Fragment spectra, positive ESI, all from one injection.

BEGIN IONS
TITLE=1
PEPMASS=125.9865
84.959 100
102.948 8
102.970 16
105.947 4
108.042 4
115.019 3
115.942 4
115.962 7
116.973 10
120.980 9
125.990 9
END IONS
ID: Reads as inorganic or metal-containing ion. It comes off at 14.9 min.

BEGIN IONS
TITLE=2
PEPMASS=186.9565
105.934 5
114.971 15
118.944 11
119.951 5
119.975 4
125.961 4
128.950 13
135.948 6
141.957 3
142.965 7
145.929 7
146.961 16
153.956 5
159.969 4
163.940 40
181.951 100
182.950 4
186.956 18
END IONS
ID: Reads as inorganic or metal-containing ion. It comes off at 14.9 min.

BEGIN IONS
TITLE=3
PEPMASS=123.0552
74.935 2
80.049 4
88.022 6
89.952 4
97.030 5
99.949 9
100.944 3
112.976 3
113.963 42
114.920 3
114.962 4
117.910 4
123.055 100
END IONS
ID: Best ion formula, uncertain: C6H7N2O+. It comes off at 14.9 min.

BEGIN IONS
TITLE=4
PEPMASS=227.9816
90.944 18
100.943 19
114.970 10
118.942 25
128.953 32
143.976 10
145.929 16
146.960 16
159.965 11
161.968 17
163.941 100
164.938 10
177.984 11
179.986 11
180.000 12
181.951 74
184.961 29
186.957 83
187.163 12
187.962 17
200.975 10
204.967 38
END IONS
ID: Reads as inorganic or metal-containing ion. A better scan would help confirm this. It comes off at 15.0 min.

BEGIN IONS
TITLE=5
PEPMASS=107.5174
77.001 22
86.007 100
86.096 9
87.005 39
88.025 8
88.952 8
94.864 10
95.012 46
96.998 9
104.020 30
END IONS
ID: No formula scored well. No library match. It comes off at 14.8 min.

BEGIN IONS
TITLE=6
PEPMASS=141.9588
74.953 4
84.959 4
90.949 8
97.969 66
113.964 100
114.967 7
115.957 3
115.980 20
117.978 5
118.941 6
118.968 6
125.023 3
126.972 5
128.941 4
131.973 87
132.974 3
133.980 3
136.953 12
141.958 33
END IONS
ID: Reads as inorganic or metal-containing ion. It comes off at 14.9 min.

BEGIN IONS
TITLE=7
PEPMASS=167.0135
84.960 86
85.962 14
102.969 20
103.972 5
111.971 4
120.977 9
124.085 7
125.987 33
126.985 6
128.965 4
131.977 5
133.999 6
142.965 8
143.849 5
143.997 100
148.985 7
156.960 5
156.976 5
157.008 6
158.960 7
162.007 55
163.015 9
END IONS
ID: Probably not a sample metabolite as such: calcium adduct ion, CaC5H7N2O2+. It comes off at 14.9 min.

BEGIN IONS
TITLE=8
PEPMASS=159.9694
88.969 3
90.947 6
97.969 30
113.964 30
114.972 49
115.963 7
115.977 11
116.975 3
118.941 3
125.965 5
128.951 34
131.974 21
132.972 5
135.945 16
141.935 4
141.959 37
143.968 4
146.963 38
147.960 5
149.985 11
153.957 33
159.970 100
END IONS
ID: Reads as inorganic or metal-containing ion. It comes off at 14.9 min.

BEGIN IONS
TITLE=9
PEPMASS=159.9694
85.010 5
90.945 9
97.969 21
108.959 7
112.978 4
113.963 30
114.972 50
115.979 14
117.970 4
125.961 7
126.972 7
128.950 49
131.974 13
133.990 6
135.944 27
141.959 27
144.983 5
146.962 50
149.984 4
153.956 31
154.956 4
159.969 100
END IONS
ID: Reads as inorganic or metal-containing ion. It comes off at 14.9 min.

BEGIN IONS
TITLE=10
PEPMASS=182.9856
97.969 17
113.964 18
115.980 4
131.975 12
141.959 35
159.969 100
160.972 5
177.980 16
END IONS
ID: Reads as inorganic or metal-containing ion. It comes off at 14.8 min.

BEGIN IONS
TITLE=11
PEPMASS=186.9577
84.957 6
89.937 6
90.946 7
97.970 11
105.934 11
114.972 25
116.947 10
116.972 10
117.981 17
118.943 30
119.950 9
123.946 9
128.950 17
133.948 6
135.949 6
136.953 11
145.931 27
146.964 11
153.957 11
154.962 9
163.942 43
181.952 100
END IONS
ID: Reads as inorganic or metal-containing ion. It comes off at 15.0 min.

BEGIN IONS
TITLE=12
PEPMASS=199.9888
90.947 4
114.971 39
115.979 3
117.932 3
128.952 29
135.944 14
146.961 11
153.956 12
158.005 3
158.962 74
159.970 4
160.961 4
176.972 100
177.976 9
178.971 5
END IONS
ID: Reads as inorganic or metal-containing ion. It comes off at 14.9 min.

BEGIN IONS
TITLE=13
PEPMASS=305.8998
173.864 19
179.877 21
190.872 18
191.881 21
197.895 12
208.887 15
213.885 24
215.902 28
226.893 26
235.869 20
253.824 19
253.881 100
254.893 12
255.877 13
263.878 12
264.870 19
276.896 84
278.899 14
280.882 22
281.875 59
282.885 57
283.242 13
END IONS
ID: Reads as inorganic or metal-containing ion. It comes off at 14.8 min.

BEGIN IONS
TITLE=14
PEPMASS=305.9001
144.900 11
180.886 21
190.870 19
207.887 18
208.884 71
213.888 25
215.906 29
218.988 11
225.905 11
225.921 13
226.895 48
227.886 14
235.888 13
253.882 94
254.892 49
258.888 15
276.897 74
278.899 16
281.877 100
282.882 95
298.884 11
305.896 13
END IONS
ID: Reads as inorganic or metal-containing ion. It comes off at 14.8 min.

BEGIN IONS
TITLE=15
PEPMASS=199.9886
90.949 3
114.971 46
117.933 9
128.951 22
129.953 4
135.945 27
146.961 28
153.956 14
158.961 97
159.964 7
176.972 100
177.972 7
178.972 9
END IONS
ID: Reads as inorganic or metal-containing ion. It comes off at 14.9 min.

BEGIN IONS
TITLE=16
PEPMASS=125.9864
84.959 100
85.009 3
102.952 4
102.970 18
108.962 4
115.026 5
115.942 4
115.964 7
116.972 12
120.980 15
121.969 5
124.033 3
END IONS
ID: Reads as inorganic or metal-containing ion. It comes off at 14.9 min.

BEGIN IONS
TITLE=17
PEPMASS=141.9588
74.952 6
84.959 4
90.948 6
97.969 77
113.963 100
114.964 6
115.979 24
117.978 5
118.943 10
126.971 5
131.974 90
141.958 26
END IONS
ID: Reads as inorganic or metal-containing ion. It comes off at 14.8 min.

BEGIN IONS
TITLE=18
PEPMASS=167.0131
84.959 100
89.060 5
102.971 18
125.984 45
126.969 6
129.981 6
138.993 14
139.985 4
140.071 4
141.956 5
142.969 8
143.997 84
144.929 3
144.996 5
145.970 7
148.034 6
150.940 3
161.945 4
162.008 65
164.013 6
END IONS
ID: Probably not a sample metabolite as such: calcium adduct ion, CaC5H7N2O2+. It comes off at 14.9 min.

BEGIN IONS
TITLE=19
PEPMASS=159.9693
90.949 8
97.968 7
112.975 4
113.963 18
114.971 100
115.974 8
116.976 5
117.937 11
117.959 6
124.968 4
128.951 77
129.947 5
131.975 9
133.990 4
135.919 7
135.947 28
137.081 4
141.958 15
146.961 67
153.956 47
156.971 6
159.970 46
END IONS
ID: Reads as inorganic or metal-containing ion. It comes off at 14.9 min.

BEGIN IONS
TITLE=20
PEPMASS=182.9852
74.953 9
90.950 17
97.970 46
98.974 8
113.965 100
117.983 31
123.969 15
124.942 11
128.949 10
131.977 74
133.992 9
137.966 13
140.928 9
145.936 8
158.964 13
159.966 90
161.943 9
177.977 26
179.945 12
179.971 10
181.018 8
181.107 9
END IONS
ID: Reads as inorganic or metal-containing ion. It comes off at 15.0 min.

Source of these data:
Organism: Mus musculus
Instrument: maXis
Run details: material: fetal intestine
Title: CalTech murine model autism study
